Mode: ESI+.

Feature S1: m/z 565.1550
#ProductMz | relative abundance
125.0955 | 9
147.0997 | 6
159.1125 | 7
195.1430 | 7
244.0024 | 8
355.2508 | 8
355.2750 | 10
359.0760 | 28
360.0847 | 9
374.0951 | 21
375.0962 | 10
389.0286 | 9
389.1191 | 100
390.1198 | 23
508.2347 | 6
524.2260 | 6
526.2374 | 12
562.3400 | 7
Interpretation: Composition C26H29O14+; not identified further. Some main peaks are unassigned, so the spectrum may be mixed. It comes off at 3.8 min.

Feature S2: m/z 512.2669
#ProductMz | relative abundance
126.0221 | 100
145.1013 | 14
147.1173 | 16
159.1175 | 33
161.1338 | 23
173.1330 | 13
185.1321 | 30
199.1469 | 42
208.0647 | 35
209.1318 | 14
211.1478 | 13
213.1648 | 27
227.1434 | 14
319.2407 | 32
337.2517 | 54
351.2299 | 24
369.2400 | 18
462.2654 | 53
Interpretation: Tentative composition C26H42NO7S+. This scan alone may not settle the call. Estimated probability 0.81. It comes off at 3.8 min.
Assigned peaks: 351.2299 C24H31O2+; 337.2517 C24H33O+; 319.2407 C24H31+; 227.1434 C16H19O+; 213.1648 C16H21+; 211.1478 C16H19+; 209.1318 C16H17+; 208.0647 C7H14NO4S+; 199.1469 C15H19+; 185.1321 C14H17+; 173.1330 C13H17+; 161.1338 C12H17+; 159.1175 C12H15+; 147.1173 C11H15+; 145.1013 C11H13+; 126.0221 C2H8NO3S+

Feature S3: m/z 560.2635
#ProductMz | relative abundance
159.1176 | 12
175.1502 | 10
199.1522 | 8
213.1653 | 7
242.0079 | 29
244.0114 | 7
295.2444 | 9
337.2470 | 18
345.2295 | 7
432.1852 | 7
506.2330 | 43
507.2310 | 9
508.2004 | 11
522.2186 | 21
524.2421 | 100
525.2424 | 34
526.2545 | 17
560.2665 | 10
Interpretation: Mass differences fit 2 H2O to 524.2421, 3 H2O to 506.2330. Low-mass fragments fit 159.1176 C12H15+. It comes off at 3.8 min.

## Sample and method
Source given for the study: animalia
Instrument: maXis
Preparation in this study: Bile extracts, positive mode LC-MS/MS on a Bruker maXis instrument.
Sample: method: positive mode LC-MS/MS, maXis; material: bile
Dataset: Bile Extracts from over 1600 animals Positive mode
Keywords: Bile Acids, Animals, Bile Salts
Accession: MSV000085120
